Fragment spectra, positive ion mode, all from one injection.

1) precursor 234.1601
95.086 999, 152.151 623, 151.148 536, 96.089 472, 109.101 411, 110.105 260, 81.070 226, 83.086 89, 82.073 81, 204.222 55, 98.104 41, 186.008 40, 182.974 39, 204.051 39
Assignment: Ion formula probably C12H25O2S+. What was isolated is the M+1 isotope of that ion. Observed at 730 s.

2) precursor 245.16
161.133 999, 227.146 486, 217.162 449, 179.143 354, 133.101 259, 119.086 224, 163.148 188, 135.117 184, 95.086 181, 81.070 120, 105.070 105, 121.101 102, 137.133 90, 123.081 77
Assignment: Not annotated. Observed at 804 s.

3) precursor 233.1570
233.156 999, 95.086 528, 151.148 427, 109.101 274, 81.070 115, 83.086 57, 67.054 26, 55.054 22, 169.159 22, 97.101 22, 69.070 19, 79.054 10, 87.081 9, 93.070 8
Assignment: Small ions: 83.086 C6H11+. Observed at 727 s.

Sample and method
Study organism: Bacteria
MS platform: LTQ Orbitrap
Study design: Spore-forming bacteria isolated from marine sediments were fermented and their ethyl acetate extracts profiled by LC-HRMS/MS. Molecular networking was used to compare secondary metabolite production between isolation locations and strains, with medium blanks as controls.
Run details: material: fermentation extract (cells and resin, ethyl acetate); medium: ISP-2 broth with sea salt; method: LTQ Orbitrap positive mode; strain: isolate KP125
Study: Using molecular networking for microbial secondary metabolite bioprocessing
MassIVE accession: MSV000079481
